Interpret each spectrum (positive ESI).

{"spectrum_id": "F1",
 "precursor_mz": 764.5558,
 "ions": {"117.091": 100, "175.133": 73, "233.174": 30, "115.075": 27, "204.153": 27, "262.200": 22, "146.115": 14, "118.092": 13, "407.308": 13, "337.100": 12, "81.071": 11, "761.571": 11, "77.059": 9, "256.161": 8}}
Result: Tentatively the lipid PC O-36:6 (C44H78NO7P, [M+H]+). A better scan would help confirm this. (p = 0.69). RT 8.6 min.
Peaks:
- 77.059 = C3H9O2+
- 115.075 = C6H11O2+
- 117.091 = C6H13O2+
- 175.133 = C9H19O3+
- 233.174 = C12H25O4+
- 262.200 = C13H28NO4+

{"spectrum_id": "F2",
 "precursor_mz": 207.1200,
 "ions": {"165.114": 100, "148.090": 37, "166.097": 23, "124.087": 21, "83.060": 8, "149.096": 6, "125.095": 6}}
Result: Small ions: 83.060 C4H7N2+. RT 8.8 min.

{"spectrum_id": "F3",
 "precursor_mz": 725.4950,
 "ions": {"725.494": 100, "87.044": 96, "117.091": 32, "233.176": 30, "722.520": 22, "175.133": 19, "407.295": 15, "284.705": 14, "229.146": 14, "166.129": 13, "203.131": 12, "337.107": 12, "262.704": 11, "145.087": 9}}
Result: Small ions: 87.044 C4H7O2+. RT 8.6 min.

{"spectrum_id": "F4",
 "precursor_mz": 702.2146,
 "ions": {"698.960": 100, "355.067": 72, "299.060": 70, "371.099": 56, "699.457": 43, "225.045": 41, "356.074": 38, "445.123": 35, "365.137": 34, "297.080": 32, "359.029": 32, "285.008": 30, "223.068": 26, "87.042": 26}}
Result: Likely siloxane background ion. A better scan would help confirm this. (p = 0.93). RT 8.6 min.

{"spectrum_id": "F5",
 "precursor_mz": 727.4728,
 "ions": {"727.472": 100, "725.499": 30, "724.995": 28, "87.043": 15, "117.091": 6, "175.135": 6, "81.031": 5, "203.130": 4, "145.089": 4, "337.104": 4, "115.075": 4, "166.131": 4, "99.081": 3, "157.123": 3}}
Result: Small ions: 157.123 C9H17O2+, 99.081 C6H11O+, 87.043 C4H7O2+. RT 8.6 min.

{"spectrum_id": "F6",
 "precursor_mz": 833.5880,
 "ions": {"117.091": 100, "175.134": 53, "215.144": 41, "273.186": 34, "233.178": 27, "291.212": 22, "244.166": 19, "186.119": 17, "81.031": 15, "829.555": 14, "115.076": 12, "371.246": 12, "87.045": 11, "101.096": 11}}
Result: Small ions: 117.091 C6H13O2+, 115.076 C6H11O2+, 101.096 C6H13O+, 87.045 C4H7O2+. RT 8.9 min.

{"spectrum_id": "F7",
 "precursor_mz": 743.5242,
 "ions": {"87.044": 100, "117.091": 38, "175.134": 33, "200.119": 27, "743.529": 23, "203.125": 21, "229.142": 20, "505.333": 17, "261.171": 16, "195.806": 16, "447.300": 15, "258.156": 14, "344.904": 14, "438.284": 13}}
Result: Small ions: 117.091 C6H13O2+, 87.044 C4H7O2+. RT 8.8 min.

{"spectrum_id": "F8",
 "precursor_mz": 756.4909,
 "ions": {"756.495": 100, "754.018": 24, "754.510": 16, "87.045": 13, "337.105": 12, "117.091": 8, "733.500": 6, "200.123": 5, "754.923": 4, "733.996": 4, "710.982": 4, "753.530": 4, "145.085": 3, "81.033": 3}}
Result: Small ions: 117.091 C6H13O2+, 87.045 C4H7O2+. RT 8.8 min.

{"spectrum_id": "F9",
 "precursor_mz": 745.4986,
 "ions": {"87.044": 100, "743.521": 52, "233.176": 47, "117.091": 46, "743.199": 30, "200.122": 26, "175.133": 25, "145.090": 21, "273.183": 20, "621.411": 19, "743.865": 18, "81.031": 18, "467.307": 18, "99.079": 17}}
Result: Small ions: 87.044 C4H7O2+. RT 8.7 min.

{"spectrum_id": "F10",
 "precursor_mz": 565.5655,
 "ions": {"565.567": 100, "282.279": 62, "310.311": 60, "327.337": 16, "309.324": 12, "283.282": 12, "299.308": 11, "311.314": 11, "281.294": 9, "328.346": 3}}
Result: Likely N-[2-(hexadecanoylamino)ethyl]octadecanamide, CCCCCCCCCCCCCCCCCC(=O)NCCNC(=O)CCCCCCCCCCCCCCC or a close isomer (C36H72N2O2, [M+H]+). Class: Fatty Acyls. (p = 0.73). RT 8.9 min.
Peaks:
- 281.294 = C18H37N2+
- 282.279 = C18H36NO+
- 309.324 = C20H41N2+
- 310.311 = C20H40NO+
- 327.337 = C20H43N2O+
- 565.567 = C36H73N2O2+ precursor
Structure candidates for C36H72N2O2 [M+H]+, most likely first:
- N-[2-(hexadecanoylamino)ethyl]octadecanamide, CCCCCCCCCCCCCCCCCC(=O)NCCNC(=O)CCCCCCCCCCCCCCC: 73%
- not listed: 27%

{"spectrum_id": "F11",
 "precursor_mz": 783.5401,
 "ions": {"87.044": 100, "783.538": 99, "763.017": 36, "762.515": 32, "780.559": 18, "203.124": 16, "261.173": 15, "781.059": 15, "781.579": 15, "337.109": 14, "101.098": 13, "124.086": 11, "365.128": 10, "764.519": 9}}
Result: Small ions: 124.086 C6H10N3+, 87.044 C4H7O2+. RT 8.9 min.

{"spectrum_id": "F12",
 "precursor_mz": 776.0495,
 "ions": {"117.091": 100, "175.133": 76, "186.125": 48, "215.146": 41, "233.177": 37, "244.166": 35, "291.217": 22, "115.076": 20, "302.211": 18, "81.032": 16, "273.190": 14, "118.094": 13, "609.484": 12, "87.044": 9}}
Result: Small ions: 117.091 C6H13O2+, 87.044 C4H7O2+. RT 8.5 min.

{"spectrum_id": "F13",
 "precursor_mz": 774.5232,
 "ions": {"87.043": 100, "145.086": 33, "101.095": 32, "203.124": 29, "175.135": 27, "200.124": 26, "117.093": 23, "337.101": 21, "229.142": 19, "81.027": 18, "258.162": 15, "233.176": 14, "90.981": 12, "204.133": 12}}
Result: Small ions: 87.043 C4H7O2+. RT 8.9 min.

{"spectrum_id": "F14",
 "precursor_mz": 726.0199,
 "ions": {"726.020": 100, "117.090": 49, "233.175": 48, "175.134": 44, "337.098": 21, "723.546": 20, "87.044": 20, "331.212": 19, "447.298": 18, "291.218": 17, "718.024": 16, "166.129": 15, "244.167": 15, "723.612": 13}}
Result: Small ions: 87.044 C4H7O2+. RT 8.2 min.

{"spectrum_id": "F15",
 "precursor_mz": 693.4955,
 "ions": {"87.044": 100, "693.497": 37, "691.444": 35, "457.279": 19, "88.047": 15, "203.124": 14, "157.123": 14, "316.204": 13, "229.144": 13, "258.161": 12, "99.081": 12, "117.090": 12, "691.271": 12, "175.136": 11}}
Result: Small ions: 99.081 C6H11O+, 87.044 C4H7O2+. RT 8.4 min.

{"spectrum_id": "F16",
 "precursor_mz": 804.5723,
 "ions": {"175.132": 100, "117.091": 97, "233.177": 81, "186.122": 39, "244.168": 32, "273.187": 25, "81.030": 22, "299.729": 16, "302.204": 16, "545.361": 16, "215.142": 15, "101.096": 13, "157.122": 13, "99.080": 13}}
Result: Small ions: 157.122 C9H17O2+, 117.091 C6H13O2+, 101.096 C6H13O+. RT 8.7 min.

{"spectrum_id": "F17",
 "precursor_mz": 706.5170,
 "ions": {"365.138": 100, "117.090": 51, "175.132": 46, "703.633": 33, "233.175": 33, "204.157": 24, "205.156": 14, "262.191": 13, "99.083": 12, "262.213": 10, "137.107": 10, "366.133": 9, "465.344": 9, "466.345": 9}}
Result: Small ions: 137.107 C8H13N2+. RT 8.2 min.

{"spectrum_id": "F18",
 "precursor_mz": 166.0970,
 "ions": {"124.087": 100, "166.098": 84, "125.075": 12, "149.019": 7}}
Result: Ion C8H12N3O+, likely [M+H]+ of C8H11N3O; structure open. (p = 0.89). RT 8.3 min.
Peaks:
- 124.087 = C6H10N3+ (loss of C2H2O)
- 166.098 = C8H12N3O+ precursor
Structure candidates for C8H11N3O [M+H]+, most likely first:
- CC(=O)Nc1cc(C)cc(N)n1 (in silico): 7%
- CC(=O)Nc1ccc(C)c(N)n1 (in silico): 3%
- not listed: 90%

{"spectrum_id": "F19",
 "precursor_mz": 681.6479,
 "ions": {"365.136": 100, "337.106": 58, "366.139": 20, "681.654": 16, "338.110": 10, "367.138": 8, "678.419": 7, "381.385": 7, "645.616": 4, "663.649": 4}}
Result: Tentative composition C42H85N2O4+. Some main peaks are unassigned, so the spectrum may be mixed. RT 8.2 min.

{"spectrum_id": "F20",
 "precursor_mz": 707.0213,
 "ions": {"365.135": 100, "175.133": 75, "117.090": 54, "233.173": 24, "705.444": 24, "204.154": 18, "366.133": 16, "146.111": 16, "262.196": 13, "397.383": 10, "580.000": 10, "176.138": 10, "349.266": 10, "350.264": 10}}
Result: Unknown. RT 8.2 min.

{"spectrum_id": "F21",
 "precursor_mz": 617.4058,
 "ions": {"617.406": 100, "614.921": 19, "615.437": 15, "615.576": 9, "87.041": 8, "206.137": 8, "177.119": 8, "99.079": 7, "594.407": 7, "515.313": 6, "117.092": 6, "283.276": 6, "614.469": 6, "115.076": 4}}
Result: Tentative composition C36H57O8+. A better scan would help confirm this. RT 8.5 min.

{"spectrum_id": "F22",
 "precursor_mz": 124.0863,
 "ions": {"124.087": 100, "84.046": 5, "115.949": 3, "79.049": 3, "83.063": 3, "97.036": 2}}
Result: Composition C6H10N3+; not identified further. A better scan would help confirm this. RT 8.4 min.

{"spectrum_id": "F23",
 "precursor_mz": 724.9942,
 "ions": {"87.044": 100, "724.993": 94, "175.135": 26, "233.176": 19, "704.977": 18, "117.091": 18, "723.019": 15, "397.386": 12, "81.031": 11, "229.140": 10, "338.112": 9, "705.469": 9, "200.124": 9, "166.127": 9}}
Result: Small ions: 117.091 C6H13O2+, 87.044 C4H7O2+. RT 8.6 min.

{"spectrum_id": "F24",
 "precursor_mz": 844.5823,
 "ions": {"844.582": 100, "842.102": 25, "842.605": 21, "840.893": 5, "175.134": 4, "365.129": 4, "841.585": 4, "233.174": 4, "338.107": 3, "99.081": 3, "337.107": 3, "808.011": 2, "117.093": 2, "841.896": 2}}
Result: Small ions: 99.081 C6H11O+. RT 8.9 min.

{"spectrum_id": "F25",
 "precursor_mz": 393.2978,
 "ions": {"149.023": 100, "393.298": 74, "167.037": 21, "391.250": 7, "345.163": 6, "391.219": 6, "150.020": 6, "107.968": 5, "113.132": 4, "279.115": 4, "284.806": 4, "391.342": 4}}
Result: Tentative composition C24H41O4+. A better scan would help confirm this. (p = 0.76). RT 8.3 min.
Peaks:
- 113.132 = C8H17+
- 149.023 = C8H5O3+
- 393.298 = C24H41O4+ precursor

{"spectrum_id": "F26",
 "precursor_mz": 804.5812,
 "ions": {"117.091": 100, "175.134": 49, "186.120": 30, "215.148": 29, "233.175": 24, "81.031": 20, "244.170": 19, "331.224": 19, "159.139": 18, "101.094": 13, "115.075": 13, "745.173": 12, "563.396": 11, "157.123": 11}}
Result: Small ions: 157.123 C9H17O2+, 117.091 C6H13O2+, 115.075 C6H11O2+. RT 8.8 min.

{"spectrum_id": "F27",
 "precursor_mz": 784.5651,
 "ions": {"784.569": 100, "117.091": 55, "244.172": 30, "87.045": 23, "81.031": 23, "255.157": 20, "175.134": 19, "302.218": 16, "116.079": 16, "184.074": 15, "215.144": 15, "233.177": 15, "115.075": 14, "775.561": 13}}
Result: Small ions: 117.091 C6H13O2+, 115.075 C6H11O2+. RT 8.5 min.

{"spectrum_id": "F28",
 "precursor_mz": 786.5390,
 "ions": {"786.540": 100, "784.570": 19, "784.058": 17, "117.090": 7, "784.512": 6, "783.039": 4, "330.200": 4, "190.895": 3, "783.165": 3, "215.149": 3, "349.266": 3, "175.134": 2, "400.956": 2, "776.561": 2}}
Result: Tentative composition C46H77NO7P+. A better scan would help confirm this. RT 8.5 min.

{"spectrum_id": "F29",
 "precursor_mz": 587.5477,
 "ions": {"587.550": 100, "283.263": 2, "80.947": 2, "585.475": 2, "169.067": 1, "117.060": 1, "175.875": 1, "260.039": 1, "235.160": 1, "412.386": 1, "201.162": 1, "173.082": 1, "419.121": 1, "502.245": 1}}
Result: Tentative composition C36H72N2NaO2+. Another ion of the same compound would help confirm this. RT 9.0 min.

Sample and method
Mass spectrometer: maXis
Study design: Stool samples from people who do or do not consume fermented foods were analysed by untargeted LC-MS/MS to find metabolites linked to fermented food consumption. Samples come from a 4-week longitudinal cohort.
Run type: blank
Data set: Danone fermentation study
Repository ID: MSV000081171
